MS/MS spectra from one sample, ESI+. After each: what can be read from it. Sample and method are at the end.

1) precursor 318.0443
84.081, 100 [C5H10N+]
85.084, 4
127.086, 4
129.102, 2
130.086, 39 [C6H12NO2+ (*CCCCC(N)C(=O)O)]
131.089, 2
147.112, 32 [C6H15N2O2+ (*NCCCCC(N)C(=O)O)]
148.116, 2
171.939, 10
173.092, 12 [C7H13N2O3+ (*C(=O)NCCCCC(N)C(=O)O)]
173.938, 8
255.012, 17 [C10H12BrN2O+ (loss of CH5NO2)]
256.015, 2
257.011, 14
272.039, 6 [C10H15BrN3O+ (loss of CH2O2)]
274.037, 5
318.045, 38 [C11H17BrN3O3+ precursor]
Result: [M+H]+ of C11H16BrN3O3, probably 4-Bromopyrrole-2-carboxy-N(E)-lysine, NC(CCCCNC(=O)c1cc(Br)c[nH]1)C(=O)O. Class: Carboxylic acids and derivatives. Estimated probability 0.72. It comes off at 221 s.
Ranked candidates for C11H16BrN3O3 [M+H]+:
4-Bromopyrrole-2-carboxy-N(E)-lysine, NC(CCCCNC(=O)c1cc(Br)c[nH]1)C(=O)O (72%)
something else (28%)

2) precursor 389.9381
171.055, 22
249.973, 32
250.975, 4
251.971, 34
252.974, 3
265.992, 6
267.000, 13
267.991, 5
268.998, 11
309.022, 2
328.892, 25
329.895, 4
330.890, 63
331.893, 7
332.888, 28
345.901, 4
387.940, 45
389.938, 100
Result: Reads as inorganic or metal-containing ion. Estimated probability 0.80. It comes off at 224 s.

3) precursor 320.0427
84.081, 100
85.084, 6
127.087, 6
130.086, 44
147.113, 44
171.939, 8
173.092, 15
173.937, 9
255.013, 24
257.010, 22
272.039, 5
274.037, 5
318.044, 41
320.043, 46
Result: Low-mass fragments fit 130.086 C6H12NO2+, 84.081 C5H10N+. It comes off at 224 s.

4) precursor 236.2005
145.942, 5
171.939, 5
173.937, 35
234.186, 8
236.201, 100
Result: Composition C15H26NO+; not identified further. A better scan would help confirm this. It comes off at 308 s.

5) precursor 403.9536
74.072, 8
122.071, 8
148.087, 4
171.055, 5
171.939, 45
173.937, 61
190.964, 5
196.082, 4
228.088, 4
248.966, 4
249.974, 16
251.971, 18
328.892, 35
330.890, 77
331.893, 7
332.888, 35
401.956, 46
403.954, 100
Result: Reads as inorganic or metal-containing ion. Estimated probability 0.80. It comes off at 310 s.

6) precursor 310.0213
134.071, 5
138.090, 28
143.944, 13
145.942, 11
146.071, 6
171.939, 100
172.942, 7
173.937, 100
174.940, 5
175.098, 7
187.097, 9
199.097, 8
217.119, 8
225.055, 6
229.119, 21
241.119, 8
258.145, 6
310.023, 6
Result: Low-mass fragments fit 146.071 C8H8N3+, 134.071 C7H8N3+. It comes off at 317 s.

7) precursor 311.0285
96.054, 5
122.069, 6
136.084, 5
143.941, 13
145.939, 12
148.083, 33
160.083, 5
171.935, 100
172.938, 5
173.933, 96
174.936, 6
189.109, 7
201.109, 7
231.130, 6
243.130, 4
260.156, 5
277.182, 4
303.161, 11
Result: Reads as inorganic or metal-containing ion. A better scan would help confirm this. Estimated probability 0.69. It comes off at 358 s.

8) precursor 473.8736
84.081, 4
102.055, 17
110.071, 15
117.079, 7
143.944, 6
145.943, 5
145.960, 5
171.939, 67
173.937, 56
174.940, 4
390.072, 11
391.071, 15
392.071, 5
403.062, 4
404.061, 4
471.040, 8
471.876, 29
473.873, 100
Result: Low-mass fragments fit 110.071 C5H8N3+, 102.055 C4H8NO2+, 84.081 C5H10N+. It comes off at 391 s.

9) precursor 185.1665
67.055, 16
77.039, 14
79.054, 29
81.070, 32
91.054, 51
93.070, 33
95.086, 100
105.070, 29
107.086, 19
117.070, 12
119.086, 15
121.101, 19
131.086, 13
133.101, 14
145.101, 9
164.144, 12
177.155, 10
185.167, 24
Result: Low-mass fragments fit 95.086 C7H11+, 81.070 C6H9+, 67.055 C5H7+. It comes off at 399 s.

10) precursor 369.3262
93.070, 2 [C7H9+]
121.101, 5 [C9H13+]
133.101, 2 [C10H13+]
147.116, 2 [C11H15+]
164.143, 2 [C11H18N+]
171.939, 4
173.937, 3
178.159, 9 [C12H20N+]
190.159, 3 [C13H20N+]
192.174, 21 [C13H22N+]
193.177, 3
204.174, 4 [C14H22N+]
218.190, 2 [C15H24N+]
298.253, 2 [C21H32N+ (loss of C4H9N)]
312.269, 3 [C22H34N+ (loss of C3H7N)]
324.269, 2 [C23H34N+ (loss of C2H7N)]
326.285, 4 [C23H36N+ (loss of C2H5N)]
369.326, 100 [C25H41N2+ precursor]
Result: C25H41N2+; most likely C25H40N2 as [M+H]+. No structure assigned. Estimated probability 0.75. It comes off at 400 s.
Ranked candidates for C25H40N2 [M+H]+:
Haliclonadiamine, C1=CC2C(CC3CCCCC32)NCCCNC2CC3CCCCC3C2C=C1 (13%)
something else (87%)

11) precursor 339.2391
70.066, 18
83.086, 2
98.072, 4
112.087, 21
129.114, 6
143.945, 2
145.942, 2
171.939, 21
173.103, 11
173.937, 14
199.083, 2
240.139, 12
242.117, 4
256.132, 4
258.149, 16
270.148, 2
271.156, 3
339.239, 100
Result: Low-mass fragments fit 83.086 C6H11+, 70.066 C4H8N+. It comes off at 409 s.

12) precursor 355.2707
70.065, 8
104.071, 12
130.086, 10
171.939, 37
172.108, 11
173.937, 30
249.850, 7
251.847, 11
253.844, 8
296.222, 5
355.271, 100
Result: Ion formula probably C18H35N4O3+. A better scan would help confirm this. It comes off at 410 s.

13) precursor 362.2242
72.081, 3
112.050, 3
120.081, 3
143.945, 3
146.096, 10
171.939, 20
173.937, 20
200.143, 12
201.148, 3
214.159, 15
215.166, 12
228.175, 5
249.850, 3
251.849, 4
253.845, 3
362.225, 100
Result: Low-mass fragments fit 146.096 C10H12N+, 120.081 C8H10N+, 112.050 C4H6N3O+, 72.081 C4H10N+. It comes off at 411 s.

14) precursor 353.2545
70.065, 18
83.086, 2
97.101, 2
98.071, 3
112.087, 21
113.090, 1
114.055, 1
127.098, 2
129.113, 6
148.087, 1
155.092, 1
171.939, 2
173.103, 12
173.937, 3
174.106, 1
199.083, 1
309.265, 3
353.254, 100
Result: Mass differences fit CO2 to 309.265. Low-mass fragments fit 173.103 C6H13N4O2+, 155.092 C6H11N4O+, 129.113 C5H13N4+, 127.098 C5H11N4+, 114.055 C5H8NO2+, 112.087 C5H10N3+, 98.071 C4H8N3+, 97.101 C7H13+, 83.086 C6H11+, 70.065 C4H8N+. It comes off at 423 s.

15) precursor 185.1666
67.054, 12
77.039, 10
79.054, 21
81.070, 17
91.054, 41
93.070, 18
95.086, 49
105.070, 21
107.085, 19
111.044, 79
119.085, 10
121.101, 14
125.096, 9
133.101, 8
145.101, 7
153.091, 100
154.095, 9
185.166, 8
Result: Low-mass fragments fit 95.086 C7H11+, 81.070 C6H9+, 67.054 C5H7+. It comes off at 430 s.

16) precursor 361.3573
69.071, 2
70.065, 2 [C4H8N+]
72.081, 13 [C4H10N+]
81.070, 5 [C6H9+]
84.081, 8 [C5H10N+]
93.070, 4 [C7H9+]
95.086, 4 [C7H11+]
107.085, 3 [C8H11+]
109.101, 4 [C8H13+]
121.101, 3 [C9H13+]
123.116, 3 [C9H15+]
135.117, 4 [C10H15+]
149.133, 4 [C11H17+]
171.939, 4
173.937, 3
205.194, 2 [C15H25+]
290.285, 5 [C20H36N+ (loss of C4H9N)]
361.358, 100 [C24H45N2+ precursor]
Result: C24H45N2+; most likely C24H44N2 as [M+H]+. No structure assigned. Estimated probability 0.89. It comes off at 447 s.

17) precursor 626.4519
98.097, 1 [C6H12N+]
122.071, 1 [C6H8N3+]
138.091, 1 [C8H12NO+]
148.086, 1 [C8H10N3+]
171.939, 7
173.937, 8
222.186, 1 [C14H24NO+]
241.102, 1
279.243, 2 [C17H31N2O+]
284.200, 1 [C19H26NO+]
590.433, 2 [C37H56N3O3+ (loss of 2 H2O)]
591.437, 1
608.443, 19 [C37H58N3O4+ (loss of H2O)]
609.446, 8
610.451, 2
623.035, 2
624.028, 1
626.453, 100 [C37H60N3O5+ precursor]
Result: Ion formula probably C37H60N3O5+. Estimated probability 0.88. It comes off at 457 s.

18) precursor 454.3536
81.070, 3
95.085, 6 [C7H11+]
107.085, 3
109.100, 4 [C8H13+]
112.050, 3
121.101, 3
149.133, 3
163.148, 3
164.093, 100 [C7H10N5+]
165.095, 7
171.939, 11
173.937, 10
191.179, 2
454.354, 86 [C27H44N5O+ precursor]
Result: Ion formula probably C27H44N5O+. Estimated probability 0.65. It comes off at 478 s.
Ranked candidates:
agelisamine A, CN=c1ncn(C)c2ncn(CC=C(C)CCC3(C)C(C)CCC4(O)C3CCCC4(C)C)c12 as [M+H]+ (25%)
CC(=CCn1cnc2c1c(=N)[n+](C)cn2C)CCC1(C)C(C)CCC2(O)C1CCCC2(C)C as [M]+ (17%)
something else (58%)

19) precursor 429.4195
69.070, 4 [C5H9+]
72.081, 19 [C4H10N+]
81.070, 4 [C6H9+]
93.070, 3 [C7H9+]
95.086, 4 [C7H11+]
107.085, 4 [C8H11+]
109.101, 5 [C8H13+]
121.100, 3 [C9H13+]
123.116, 3 [C9H15+]
135.117, 4 [C10H15+]
140.143, 44 [C9H18N+]
141.146, 4
149.132, 5 [C11H17+]
171.939, 13
173.937, 11
290.284, 3 [C20H36N+]
344.331, 5 [C24H42N+ (loss of C5H11N)]
429.420, 100 [C29H53N2+ precursor]
Result: C29H53N2+; most likely C29H52N2 as [M+H]+. No structure assigned. A better scan would help confirm this. Estimated probability 0.72. It comes off at 481 s.
Ranked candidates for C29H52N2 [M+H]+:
CC(C)=CCNCCCCN(CC=C(C)C)CC1C(C)=CCC2C(C)(C)CCCC12C (51%)
something else (49%)

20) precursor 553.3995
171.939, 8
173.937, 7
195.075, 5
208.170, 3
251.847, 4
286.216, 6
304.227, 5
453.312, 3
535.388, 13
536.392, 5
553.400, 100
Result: Ion formula probably C34H53N2O4+. A better scan would help confirm this. It comes off at 483 s.

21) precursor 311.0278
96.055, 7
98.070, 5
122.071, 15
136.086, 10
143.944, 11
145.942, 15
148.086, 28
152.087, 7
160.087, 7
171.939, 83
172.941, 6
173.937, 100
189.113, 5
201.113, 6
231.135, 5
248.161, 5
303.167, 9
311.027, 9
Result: Low-mass fragments fit 98.070 C4H8N3+, 96.055 C4H6N3+. It comes off at 493 s.

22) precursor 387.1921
83.049, 9 [C5H7O+]
101.060, 4
115.086, 6
122.071, 4
148.086, 4
171.939, 4
173.936, 5
175.015, 100 [C6H8O4P+]
176.019, 7
227.046, 5 [C10H12O4P+]
231.078, 5 [C10H16O4P+]
249.849, 11
251.847, 14
253.845, 4
275.067, 7 [C11H16O6P+]
331.130, 75 [C15H24O6P+ (loss of C4H8)]
332.134, 12
387.193, 68 [C19H32O6P+ precursor]
Result: Ion formula probably C19H32O6P+. Estimated probability 0.66. It comes off at 505 s.
Ranked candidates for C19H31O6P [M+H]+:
CC(C)(C)c1ccc(OP2(=O)OCC(CO)(CO)CO2)c(C(C)(C)C)c1 (in silico) (18%)
something else (82%)

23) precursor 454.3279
86.097, 18 [C5H12N+]
104.107, 67 [C5H14NO+]
105.110, 5
112.050, 8
124.999, 22 [C2H6O4P+]
166.062, 7 [C5H13NO3P+]
171.939, 27
173.936, 26
184.073, 33 [C5H15NO4P+]
311.258, 9 [C19H35O3+]
454.329, 100 [C22H49NO6P+ precursor]
Result: Likely the lipid LPC O-14:0 (C22H48NO6P, [M+H]+). Estimated probability 0.76. It comes off at 529 s.

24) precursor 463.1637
83.049, 20 [C5H7O+]
141.069, 5 [C11H9+]
147.115, 8
165.031, 7 [C5H10O4P+]
171.938, 17
173.936, 17
177.031, 14 [C6H10O4P+]
227.044, 6
275.008, 7 [C6H13O8P2+]
325.273, 20
351.039, 24 [C12H17O8P2+]
407.102, 100 [C16H25O8P2+ (loss of C4H8)]
408.106, 15
463.165, 48 [C20H33O8P2+ precursor]
Result: C20H33O8P2+; most likely C20H32O8P2 as [M+H]+. No structure assigned. Estimated probability 0.72. It comes off at 546 s.
Ranked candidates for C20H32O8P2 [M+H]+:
COP1(=O)OCC2(CO1)COP(=O)(Oc1ccc(C(C)(C)C)cc1C(C)(C)C)OC2 (in silico) (16%)
something else (84%)

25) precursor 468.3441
86.096, 17 [C5H12N+]
104.107, 100 [C5H14NO+]
105.110, 5
125.000, 27 [C2H6O4P+]
171.938, 23
173.936, 23
184.073, 53 [C5H15NO4P+]
251.848, 6
299.257, 10 [C18H35O3+]
325.273, 24 [C20H37O3+]
326.275, 8
466.294, 9
468.345, 96 [C23H51NO6P+ precursor]
Result: Likely the lipid LPC O-15:0 (C23H50NO6P, [M+H]+). Estimated probability 0.79. It comes off at 555 s.

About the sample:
Organism: Agelas (sponge)
Extract: dichloromethane-methanol (1:1)
Material: frozen sponge tissue
Setting: Solomon Islands
Method: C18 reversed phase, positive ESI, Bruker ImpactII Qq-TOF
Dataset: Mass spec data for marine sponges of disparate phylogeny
